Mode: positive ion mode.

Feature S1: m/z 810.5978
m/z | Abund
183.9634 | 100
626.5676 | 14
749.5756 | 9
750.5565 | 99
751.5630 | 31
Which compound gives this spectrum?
Likely the lipid PC 38:4 (C46H84NO8P, [M+H]+). Confidence 0.83. Retention time: 56.6 min.
Peak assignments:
- 751.5630 = C44H80O7P+ (C2H5NO lost)
- 750.5565 = C44H79O7P+•
- 626.5676 = C45H72N+ (CH13O8P lost)
- 183.9634 = C2H3NO7P+

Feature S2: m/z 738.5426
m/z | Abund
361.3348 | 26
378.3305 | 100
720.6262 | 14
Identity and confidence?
The ion is C42H77NO7P+. A better scan would help confirm this. Retention time: 56.6 min.

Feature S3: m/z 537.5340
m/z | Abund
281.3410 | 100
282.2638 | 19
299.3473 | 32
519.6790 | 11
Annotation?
The ion is C34H69N2O2+. A better scan would help confirm this. Some main peaks are unassigned, so the spectrum may be mixed. Retention time: 57.4 min.

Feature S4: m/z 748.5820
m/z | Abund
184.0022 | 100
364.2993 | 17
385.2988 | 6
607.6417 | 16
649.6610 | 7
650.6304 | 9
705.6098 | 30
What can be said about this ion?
Ion formula probably C41H83NO8P+. Retention time: 57.1 min.

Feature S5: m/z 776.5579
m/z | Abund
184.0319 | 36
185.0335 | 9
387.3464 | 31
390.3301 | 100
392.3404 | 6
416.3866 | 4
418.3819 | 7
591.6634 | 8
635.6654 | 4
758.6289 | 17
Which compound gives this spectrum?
Ion formula probably C45H79NO7P+. A better scan would help confirm this. Retention time: 57.3 min.

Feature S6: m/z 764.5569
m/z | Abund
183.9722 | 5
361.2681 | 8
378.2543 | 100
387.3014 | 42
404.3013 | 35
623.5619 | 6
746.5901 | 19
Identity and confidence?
The ion is C44H79NO7P+. Likely class: Glycerophospholipids. A better scan would help confirm this. Confidence 0.98. Retention time: 57.3 min.
Peak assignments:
- 387.3014 = C22H44O3P+

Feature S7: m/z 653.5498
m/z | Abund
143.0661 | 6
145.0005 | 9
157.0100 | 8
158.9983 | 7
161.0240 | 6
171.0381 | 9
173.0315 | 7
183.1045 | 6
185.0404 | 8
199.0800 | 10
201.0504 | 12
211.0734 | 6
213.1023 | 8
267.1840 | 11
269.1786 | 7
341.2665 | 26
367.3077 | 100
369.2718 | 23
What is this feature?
The ion is C43H73O4+. A better scan would help confirm this. Retention time: 57.2 min.

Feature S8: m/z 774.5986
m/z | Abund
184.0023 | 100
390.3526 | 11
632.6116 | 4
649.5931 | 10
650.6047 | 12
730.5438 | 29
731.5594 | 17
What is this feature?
Ion formula probably C43H85NO8P+. Retention time: 56.8 min.

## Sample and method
Species: Homo sapiens
Mass spectrometer: LTQ Orbitrap Velos
Study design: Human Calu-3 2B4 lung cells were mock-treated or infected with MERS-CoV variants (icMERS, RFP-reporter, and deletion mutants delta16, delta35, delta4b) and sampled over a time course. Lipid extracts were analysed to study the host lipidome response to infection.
Sample: treatment: MERS-CoV expressing RFP infection; material: Calu-3 2B4 cells; time: 3 hours; method: lipidomics, positive mode
Data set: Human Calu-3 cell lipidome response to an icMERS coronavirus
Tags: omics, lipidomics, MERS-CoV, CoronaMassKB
